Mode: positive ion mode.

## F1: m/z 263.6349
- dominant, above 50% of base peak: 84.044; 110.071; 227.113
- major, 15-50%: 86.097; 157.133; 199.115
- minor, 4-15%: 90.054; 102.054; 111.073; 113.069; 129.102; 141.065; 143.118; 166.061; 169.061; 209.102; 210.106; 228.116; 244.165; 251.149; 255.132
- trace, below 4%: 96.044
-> Unknown. Eluted at 37 s.

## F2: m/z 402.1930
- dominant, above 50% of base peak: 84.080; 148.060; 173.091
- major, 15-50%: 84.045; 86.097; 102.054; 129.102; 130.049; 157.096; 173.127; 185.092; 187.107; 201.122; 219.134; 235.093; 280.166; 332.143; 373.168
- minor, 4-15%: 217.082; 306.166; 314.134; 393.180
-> Low-mass fragments fit 130.049 C5H8NO3+, 102.054 C4H8NO2+, 86.097 C5H12N+, 84.080 C5H10N+, 84.045 C4H6NO+. Possible markers: 86.097 (leucine or isoleucine immonium), 84.080 (lysine or pipecolate immonium), 84.045 (glutamate or glutamine fragment). Eluted at 38 s.

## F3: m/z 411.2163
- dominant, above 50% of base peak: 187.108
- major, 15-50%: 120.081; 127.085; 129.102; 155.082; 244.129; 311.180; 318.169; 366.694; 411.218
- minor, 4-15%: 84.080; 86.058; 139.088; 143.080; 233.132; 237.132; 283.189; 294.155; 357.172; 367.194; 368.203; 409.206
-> Low-mass fragments fit 120.081 C8H10N+, 84.080 C5H10N+. Possible markers: 120.081 (phenylalanine immonium). Eluted at 39 s.

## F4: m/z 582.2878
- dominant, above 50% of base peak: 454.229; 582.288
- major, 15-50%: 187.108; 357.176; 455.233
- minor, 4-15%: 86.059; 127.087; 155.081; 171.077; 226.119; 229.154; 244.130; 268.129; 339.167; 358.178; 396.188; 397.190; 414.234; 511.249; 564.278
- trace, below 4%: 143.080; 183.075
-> Likely formula C25H39N7O9 ([M+H]+, ion C25H40N7O9+). Eluted at 40 s.
Candidates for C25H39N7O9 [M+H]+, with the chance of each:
  CC(N)C(=O)NCC(=O)N1CCCC1C(=O)N1CC(O)CC1C(=O)NCC(=O)N1CCCC1C(=O)NC(C)C(=O)O (in silico): 16%
  other: 84%
Peak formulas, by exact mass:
  86.059: C4H8NO+
  127.087: C6H11N2O+
  143.080: C6H11N2O2+
  155.081: C7H11N2O2+
  187.108: C8H15N2O3+
  229.154: C11H21N2O3+
  357.176: C15H25N4O6+
  414.234: C18H32N5O6+
  454.229: C20H32N5O7+
  511.249: C22H35N6O8+
  564.278: C25H38N7O8+
  582.288: C25H40N7O9+ (precursor)

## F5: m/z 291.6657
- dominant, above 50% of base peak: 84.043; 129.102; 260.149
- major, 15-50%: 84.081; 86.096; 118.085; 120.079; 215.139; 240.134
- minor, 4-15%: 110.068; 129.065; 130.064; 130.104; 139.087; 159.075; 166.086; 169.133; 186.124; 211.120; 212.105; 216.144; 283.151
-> Low-mass fragments fit 86.096 C5H12N+, 84.081 C5H10N+. Possible markers: 86.096 (leucine or isoleucine immonium), 84.081 (lysine or pipecolate immonium). Eluted at 44 s.

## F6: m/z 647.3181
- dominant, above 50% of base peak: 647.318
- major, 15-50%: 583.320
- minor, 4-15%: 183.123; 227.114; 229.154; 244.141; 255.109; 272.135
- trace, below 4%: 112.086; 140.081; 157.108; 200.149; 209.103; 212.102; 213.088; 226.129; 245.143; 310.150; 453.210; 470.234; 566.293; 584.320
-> Best ion formula, uncertain: C26H47N8O9S+. Eluted at 46 s.
Peak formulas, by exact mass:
  112.086: C5H10N3+
  140.081: C6H10N3O+
  157.108: C6H13N4O+
  183.123: C8H15N4O+
  200.149: C8H18N5O+
  212.102: C9H14N3O3+
  227.114: C9H15N4O3+
  229.154: C11H21N2O3+
  244.141: C9H18N5O3+
  647.318: C26H47N8O9S+ (precursor)

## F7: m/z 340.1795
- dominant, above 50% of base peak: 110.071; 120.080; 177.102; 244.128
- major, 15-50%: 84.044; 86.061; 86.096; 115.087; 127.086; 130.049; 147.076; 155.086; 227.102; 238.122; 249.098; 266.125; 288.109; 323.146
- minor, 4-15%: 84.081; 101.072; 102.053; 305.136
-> Tentatively Alogliptin, Cn1c(=O)cc(N2CCCC(N)C2)n(Cc2ccccc2C#N)c1=O or a related isomer (C18H21N5O2, [M+H]+). This scan alone may not settle the call. Eluted at 48 s.
Candidates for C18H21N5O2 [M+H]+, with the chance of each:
  Alogliptin, Cn1c(=O)cc(N2CCCC(N)C2)n(Cc2ccccc2C#N)c1=O: 38%
  other: 62%
Peak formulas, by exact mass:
  84.044: C4H6NO+
  84.081: C5H10N+
  86.061: C4H8NO+
  86.096: C5H12N+
  101.072: C4H9N2O+
  110.071: C5H8N3+
  115.087: C5H11N2O+
  120.080: C8H10N+
  127.086: C6H11N2O+
  155.086: C12H11+
  177.102: C10H13N2O+
  238.122: C16H16NO+

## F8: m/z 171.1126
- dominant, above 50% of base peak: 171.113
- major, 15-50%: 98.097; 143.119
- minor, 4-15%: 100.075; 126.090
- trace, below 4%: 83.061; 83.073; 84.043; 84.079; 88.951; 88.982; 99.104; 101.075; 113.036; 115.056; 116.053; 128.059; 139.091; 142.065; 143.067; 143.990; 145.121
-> Likely formula C8H14N2O2 ([M+H]+, ion C8H15N2O2+). This scan alone may not settle the call. Eluted at 51 s.
Candidates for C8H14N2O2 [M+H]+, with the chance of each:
  3-(2-methylpropyl)piperazine-2,5-dione, CC(C)CC1NC(=O)CNC1=O: 24%
  CCC(C)C1NC(=O)CNC1=O: 9%
  2-methyl-5-propan-2-yl-2,5-dihydropyrazine-3,6-diol, CC1N=C(O)C(C(C)C)N=C1O: 6%
  other: 61%
Peak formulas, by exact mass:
  98.097: C6H12N+
  100.075: C5H10NO+
  126.090: C7H12NO+
  171.113: C8H15N2O2+ (precursor)

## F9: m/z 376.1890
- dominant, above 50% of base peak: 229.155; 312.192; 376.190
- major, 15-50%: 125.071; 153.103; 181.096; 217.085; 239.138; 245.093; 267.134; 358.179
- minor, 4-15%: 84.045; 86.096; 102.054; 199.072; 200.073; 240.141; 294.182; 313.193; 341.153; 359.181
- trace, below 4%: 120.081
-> Likely formula C16H29N3O5S ([M+H]+, ion C16H30N3O5S+). Eluted at 53 s.
Peak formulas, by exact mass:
  84.045: C4H6NO+
  86.096: C5H12N+
  102.054: C4H8NO2+
  120.081: C8H10N+
  125.071: C6H9N2O+
  153.103: C8H13N2O+
  181.096: C9H13N2O2+
  199.072: C8H11N2O4+
  200.073: C9H14NO2S+
  217.085: C13H13O3+
  229.155: C11H21N2O3+
  239.138: C12H19N2O3+
  267.134: C13H19N2O4+
  341.153: C16H25N2O4S+
  358.179: C16H28N3O4S+
  376.190: C16H30N3O5S+ (precursor)

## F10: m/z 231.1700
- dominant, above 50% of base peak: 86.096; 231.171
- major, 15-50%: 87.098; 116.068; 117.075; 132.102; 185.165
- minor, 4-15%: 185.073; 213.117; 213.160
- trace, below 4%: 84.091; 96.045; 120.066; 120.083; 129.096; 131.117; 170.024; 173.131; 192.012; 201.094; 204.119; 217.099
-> Likely formula C11H22N2O3 ([M+H]+, ion C11H23N2O3+). This scan alone may not settle the call. Eluted at 55 s.
Candidates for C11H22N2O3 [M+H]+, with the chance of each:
  2-(5-aminopentanoylamino)-4-methylpentanoic acid, CC(C)CC(NC(=O)CCCCN)C(=O)O: 33%
  Valylleucine, CC(C)CC(NC(=O)C(N)C(C)C)C(=O)O: 5%
  Leucylvaline, CC(C)CC(N)C(=O)NC(C(=O)O)C(C)C: 3%
  other: 59%
Peak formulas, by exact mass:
  86.096: C5H12N+
  96.045: C5H6NO+
  120.066: C4H10NO3+
  131.117: C6H15N2O+
  132.102: C6H14NO2+
  185.165: C10H21N2O+
  213.160: C11H21N2O2+
  231.171: C11H23N2O3+ (precursor)

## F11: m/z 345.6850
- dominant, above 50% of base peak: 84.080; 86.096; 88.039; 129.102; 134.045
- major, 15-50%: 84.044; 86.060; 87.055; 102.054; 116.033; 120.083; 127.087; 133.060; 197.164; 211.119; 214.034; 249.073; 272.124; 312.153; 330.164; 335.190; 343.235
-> Low-mass fragments fit 127.087 C6H11N2O+, 116.033 C4H6NO3+, 102.054 C4H8NO2+, 88.039 C3H6NO2+, 87.055 C3H7N2O+, 86.096 C5H12N+, 86.060 C4H8NO+, 84.080 C5H10N+, 84.044 C4H6NO+. Possible markers: 86.096 (leucine or isoleucine immonium), 84.080 (lysine or pipecolate immonium), 84.044 (glutamate or glutamine fragment). Eluted at 58 s.

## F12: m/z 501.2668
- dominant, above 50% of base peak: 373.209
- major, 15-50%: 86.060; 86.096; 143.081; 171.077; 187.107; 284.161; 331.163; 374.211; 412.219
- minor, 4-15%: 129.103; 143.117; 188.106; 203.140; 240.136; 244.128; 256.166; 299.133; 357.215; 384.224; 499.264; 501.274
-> Likely formula C21H36N6O8 ([M+H]+, ion C21H37N6O8+). Eluted at 58 s.
Peak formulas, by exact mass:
  86.060: C4H8NO+
  86.096: C5H12N+
  143.081: C6H11N2O2+
  143.117: C7H15N2O+
  171.077: C7H11N2O3+
  187.107: C8H15N2O3+
  188.106: C12H14NO+
  244.128: C10H18N3O4+
  299.133: C12H19N4O5+
  373.209: C16H29N4O6+
  384.224: C17H30N5O5+
  412.219: C18H30N5O6+

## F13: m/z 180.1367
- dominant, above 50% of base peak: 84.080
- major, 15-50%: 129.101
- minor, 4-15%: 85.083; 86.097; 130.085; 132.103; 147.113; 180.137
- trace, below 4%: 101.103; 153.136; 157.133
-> Best ion formula, uncertain: C11H18NO+. This scan alone may not settle the call. Eluted at 60 s.
Peak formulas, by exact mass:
  84.080: C5H10N+
  86.097: C5H12N+
  180.137: C11H18NO+ (precursor)

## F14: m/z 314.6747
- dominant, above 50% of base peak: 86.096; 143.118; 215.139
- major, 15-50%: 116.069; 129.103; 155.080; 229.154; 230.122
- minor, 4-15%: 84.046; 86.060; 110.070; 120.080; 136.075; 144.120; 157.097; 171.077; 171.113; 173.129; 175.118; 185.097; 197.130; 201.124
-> Low-mass fragments fit 86.096 C5H12N+, 86.060 C4H8NO+. Possible markers: 86.096 (leucine or isoleucine immonium). Eluted at 61 s.

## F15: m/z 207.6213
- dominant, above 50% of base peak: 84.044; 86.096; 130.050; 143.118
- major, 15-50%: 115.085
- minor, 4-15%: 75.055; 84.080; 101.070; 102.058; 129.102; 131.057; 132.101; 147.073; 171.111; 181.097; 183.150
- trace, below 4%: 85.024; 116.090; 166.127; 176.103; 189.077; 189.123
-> No confident match or formula. Eluted at 62 s.

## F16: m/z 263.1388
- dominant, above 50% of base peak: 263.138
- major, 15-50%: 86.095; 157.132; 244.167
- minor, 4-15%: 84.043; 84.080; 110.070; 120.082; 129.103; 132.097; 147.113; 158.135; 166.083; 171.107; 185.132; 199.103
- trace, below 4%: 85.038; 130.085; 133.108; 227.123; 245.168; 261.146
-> Best ion formula, uncertain: C14H19N2O3+. This scan alone may not settle the call. Eluted at 62 s.

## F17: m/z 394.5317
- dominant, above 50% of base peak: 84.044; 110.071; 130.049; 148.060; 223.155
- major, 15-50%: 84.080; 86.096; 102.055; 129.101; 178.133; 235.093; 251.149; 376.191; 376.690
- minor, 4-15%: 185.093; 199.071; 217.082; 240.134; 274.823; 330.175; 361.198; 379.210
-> Low-mass fragments fit 130.049 C5H8NO3+, 102.055 C4H8NO2+, 86.096 C5H12N+, 84.080 C5H10N+, 84.044 C4H6NO+. Possible markers: 86.096 (leucine or isoleucine immonium), 84.080 (lysine or pipecolate immonium), 84.044 (glutamate or glutamine fragment). Eluted at 65 s.

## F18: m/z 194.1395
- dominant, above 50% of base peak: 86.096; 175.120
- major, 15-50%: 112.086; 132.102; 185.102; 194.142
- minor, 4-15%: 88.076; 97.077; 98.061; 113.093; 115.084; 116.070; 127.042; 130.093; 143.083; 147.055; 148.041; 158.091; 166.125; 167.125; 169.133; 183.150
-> Likely formula C8H19NO4 ([M+H]+, ion C8H20NO4+). This scan alone may not settle the call. Eluted at 65 s.
Peak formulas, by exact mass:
  86.096: C5H12N+
  88.076: C4H10NO+
  98.061: C5H8NO+
  116.070: C5H10NO2+
  132.102: C6H14NO2+

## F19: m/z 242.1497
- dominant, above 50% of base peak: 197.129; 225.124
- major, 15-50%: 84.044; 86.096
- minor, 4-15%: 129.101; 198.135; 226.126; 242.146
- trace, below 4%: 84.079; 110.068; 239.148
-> Tentatively CC(C)CC1NC(=O)C(CCC(N)=O)NC1=O or a related isomer (C11H19N3O3, [M+H]+). Eluted at 67 s.
Candidates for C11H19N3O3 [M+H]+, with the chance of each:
  CC(C)CC1NC(=O)C(CCC(N)=O)NC1=O: 62%
  3-(5-butan-2-yl-3,6-dioxopiperazin-2-yl)propanamide, CCC(C)C1NC(=O)C(CCC(N)=O)NC1=O (in silico): 3%
  other: 35%
Peak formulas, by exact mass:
  84.044: C4H6NO+
  86.096: C5H12N+
  197.129: C10H17N2O2+
  225.124: C11H17N2O3+

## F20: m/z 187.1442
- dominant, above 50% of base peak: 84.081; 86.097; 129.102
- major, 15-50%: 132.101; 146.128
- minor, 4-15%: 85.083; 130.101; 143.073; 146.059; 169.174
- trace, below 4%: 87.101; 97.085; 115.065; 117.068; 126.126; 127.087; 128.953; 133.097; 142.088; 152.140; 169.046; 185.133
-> Likely formula C9H18N2O2 ([M+H]+, ion C9H19N2O2+). Eluted at 67 s.
Peak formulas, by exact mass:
  84.081: C5H10N+
  86.097: C5H12N+
  132.101: C6H14NO2+

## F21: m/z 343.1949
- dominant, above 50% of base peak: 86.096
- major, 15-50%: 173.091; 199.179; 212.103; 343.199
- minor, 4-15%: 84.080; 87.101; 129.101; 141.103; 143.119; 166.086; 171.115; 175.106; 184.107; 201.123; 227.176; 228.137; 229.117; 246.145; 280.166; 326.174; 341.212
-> Likely formula C15H26N4O5 ([M+H]+, ion C15H27N4O5+). This scan alone may not settle the call. Eluted at 70 s.
Peak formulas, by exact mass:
  84.080: C5H10N+
  86.096: C5H12N+
  143.119: C7H15N2O+
  166.086: C9H12NO2+
  171.115: C13H15+
  173.091: C7H13N2O3+
  175.106: C7H15N2O3+
  184.107: C8H14N3O2+
  199.179: C11H23N2O+
  201.123: C9H17N2O3+
  212.103: C9H14N3O3+
  227.176: C12H23N2O2+
  229.117: C10H17N2O4+
  280.166: C14H22N3O3+
  343.199: C15H27N4O5+ (precursor)

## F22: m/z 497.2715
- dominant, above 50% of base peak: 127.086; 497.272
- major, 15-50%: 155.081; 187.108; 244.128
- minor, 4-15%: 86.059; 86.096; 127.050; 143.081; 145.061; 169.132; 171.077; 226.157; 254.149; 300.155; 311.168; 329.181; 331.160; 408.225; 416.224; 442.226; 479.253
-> Likely formula C22H36N6O7 ([M+H]+, ion C22H37N6O7+). Eluted at 72 s.
Candidates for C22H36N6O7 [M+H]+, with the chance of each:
  CC(NC(=O)C1CCCN1C(=O)CNC(=O)C(NC(=O)C1CCCN1C(=O)CN)C(C)C)C(=O)O: 50%
  other: 50%
Peak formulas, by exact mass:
  86.059: C4H8NO+
  86.096: C5H12N+
  127.050: C5H7N2O2+
  127.086: C6H11N2O+
  143.081: C6H11N2O2+
  145.061: C5H9N2O3+
  155.081: C7H11N2O2+
  169.132: C9H17N2O+
  171.077: C7H11N2O3+
  187.108: C8H15N2O3+
  226.157: C16H20N+
  244.128: C10H18N3O4+
  254.149: C12H20N3O3+
  300.155: C13H22N3O5+
  329.181: C14H25N4O5+
  331.160: C13H23N4O6+
  408.225: C19H30N5O5+
  416.224: C18H32N4O7+•
  442.226: C19H32N5O7+
  497.272: C22H37N6O7+ (precursor)

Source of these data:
Species named by the depositors: Homo sapiens
Acquired on: maXis
Preparation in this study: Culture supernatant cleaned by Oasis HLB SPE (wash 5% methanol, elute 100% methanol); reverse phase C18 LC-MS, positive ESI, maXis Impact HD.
Setting: aerobic
Extract: SPE, 100% methanol elution
Medium: brain heart infusion broth
Method: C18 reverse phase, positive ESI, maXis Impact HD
Strain: Enterococcus faecium TX1330
Material: culture supernatant
Data set: HMP cultures full set
Repository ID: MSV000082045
